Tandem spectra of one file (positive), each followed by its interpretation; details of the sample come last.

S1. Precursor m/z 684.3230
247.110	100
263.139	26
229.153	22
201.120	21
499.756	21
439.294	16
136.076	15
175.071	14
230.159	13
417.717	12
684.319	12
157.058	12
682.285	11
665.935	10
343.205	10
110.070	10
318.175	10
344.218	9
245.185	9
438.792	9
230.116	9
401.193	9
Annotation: Small ions: 136.076 C8H10NO+, 110.070 C5H8N3+. No formula scored well. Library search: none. It comes off at 4.7 min.

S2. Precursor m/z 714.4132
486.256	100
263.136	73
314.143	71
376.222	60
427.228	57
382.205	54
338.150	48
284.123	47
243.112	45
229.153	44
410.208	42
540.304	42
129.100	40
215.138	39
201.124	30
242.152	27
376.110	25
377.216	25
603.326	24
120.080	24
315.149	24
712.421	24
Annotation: Small ions: 120.080 C8H10N+. No formula scored well. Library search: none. It comes off at 3.9 min.

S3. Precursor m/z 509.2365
509.234	100	precursor
120.080	39	C8H10N+
251.134	14	C8H19N4O5+
215.134	10
86.097	10	C5H12N+
173.085	9
156.102	9	C8H14NO2+
201.125	9
166.089	8
188.149	8
235.110	7
258.085	7
130.071	7
216.148	7
146.120	6
199.113	6
217.126	6	C6H18N4NaO3+
312.139	6
102.056	6
397.001	6
436.237	6
169.103	6
Annotation: Tentative composition C25H34N4NaO6+. This ion alone may not settle the call. It comes off at 4.5 min.

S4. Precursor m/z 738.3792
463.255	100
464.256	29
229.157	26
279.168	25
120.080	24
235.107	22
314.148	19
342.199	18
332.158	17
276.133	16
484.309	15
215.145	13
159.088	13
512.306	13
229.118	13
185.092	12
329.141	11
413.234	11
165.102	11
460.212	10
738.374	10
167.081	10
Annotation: Small ions: 167.081 C8H11N2O2+, 165.102 C9H13N2O+, 120.080 C8H10N+. No formula scored well. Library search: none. It comes off at 4.2 min.

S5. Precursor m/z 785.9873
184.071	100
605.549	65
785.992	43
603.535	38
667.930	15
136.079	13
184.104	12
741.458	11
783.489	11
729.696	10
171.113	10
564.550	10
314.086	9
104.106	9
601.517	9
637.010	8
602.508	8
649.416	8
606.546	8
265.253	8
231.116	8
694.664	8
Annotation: Small ions: 104.106 C5H14NO+. No formula scored well. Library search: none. It comes off at 5.6 min.

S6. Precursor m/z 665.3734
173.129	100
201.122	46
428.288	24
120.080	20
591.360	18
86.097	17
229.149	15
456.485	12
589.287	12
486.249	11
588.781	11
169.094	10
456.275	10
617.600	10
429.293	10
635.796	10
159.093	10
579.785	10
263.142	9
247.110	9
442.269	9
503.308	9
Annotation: Small ions: 120.080 C8H10N+. No formula scored well. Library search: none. It comes off at 4.7 min.

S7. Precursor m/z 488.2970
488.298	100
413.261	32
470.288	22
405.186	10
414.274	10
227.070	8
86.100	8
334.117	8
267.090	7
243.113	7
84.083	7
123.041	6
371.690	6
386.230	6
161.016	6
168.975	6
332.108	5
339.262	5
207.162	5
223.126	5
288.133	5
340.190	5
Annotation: The ion is C26H43NNaO6+. It comes off at 5.1 min.

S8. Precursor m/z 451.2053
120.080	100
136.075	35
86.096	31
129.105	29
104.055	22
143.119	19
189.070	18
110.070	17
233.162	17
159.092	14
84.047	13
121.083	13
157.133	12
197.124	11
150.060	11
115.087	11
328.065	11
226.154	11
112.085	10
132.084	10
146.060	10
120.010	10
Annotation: Small ions: 159.092 C10H11N2+, 136.075 C8H10NO+, 120.080 C8H10N+, 115.087 C5H11N2O+, 86.096 C5H12N+. No formula scored well. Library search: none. It comes off at 3.6 min.

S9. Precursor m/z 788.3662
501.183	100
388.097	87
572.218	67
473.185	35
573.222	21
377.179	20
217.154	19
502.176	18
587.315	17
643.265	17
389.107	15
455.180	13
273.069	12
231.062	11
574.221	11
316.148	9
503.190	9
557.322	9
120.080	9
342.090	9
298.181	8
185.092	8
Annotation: Small ions: 120.080 C8H10N+. No formula scored well. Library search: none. It comes off at 4.3 min.

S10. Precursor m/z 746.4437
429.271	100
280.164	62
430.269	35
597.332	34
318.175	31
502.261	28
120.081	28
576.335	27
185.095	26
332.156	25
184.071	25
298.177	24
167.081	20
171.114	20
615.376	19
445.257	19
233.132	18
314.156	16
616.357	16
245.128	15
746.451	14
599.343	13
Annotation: Small ions: 167.081 C8H11N2O2+, 120.081 C8H10N+. No formula scored well. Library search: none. It comes off at 4.6 min.

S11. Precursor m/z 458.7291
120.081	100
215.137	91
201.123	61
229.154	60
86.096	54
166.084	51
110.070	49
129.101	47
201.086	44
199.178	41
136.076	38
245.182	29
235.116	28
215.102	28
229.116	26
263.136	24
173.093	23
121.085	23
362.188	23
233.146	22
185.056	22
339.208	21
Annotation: Small ions: 136.076 C8H10NO+, 110.070 C5H8N3+, 86.096 C5H12N+. No formula scored well. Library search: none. It comes off at 4.0 min.

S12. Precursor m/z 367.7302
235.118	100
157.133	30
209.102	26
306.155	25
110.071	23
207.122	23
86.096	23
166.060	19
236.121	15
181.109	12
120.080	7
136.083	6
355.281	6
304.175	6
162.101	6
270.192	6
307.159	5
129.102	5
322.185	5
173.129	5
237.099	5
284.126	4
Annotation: Small ions: 129.102 C6H13N2O+, 110.071 C5H8N3+, 86.096 C5H12N+. No formula scored well. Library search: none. It comes off at 3.8 min.

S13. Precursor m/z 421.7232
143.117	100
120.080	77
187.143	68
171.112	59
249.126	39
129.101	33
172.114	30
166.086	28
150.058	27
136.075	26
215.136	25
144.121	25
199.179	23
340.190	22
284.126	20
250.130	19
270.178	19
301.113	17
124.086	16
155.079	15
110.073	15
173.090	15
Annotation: Small ions: 166.086 C9H12NO2+, 136.075 C8H10NO+, 124.086 C6H10N3+, 120.080 C8H10N+. No formula scored well. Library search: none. It comes off at 3.5 min.

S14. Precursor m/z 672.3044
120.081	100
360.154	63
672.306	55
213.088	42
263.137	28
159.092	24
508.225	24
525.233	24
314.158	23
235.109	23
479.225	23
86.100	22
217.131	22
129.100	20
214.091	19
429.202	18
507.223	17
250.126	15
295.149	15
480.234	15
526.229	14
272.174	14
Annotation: Small ions: 120.081 C8H10N+. No formula scored well. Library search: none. It comes off at 4.7 min.

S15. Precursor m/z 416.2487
143.118	100	C7H15N2O+
249.125	61
171.112	44	C8H15N2O2+
150.058	29
201.123	24	C9H17N2O3+
86.096	18	C5H12N+
200.140	17
229.154	16	C11H21N2O3+
129.101	16	C6H13N2O+
166.087	14
383.276	12
284.124	12
245.186	12	C12H25N2O3+
355.283	10
120.081	10	C8H10N+
185.166	10
187.107	10	C8H15N2O3+
231.170	10	C11H23N2O3+
242.200	10
183.113	9	C9H15N2O2+
155.081	9	C7H11N2O2+
159.112	9	C7H15N2O2+
Annotation: Tentative composition C18H34N5O6+. It comes off at 3.5 min.
Chance of each structure for C18H33N5O6 [M+H]+: CC(C)CC(NC(=O)CNC(=O)CNC(=O)C(CC(C)C)NC(=O)CN)C(=O)O 8%; CCC(C)C(NC(=O)C(CC(N)=O)NC(=O)C(NC(=O)CN)C(C)CC)C(=O)O (in silico) 4%; other 88%

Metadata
Organism or sample type: Homo sapiens
Acquired on: maXis
Material: sputum
Method: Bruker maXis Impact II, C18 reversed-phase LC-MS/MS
Extract: ethyl acetate and methanol
Clinical group: cystic fibrosis
Study: Longitudinal CF Sputum Samples
Keywords: Cystic Fibrosis
Accession: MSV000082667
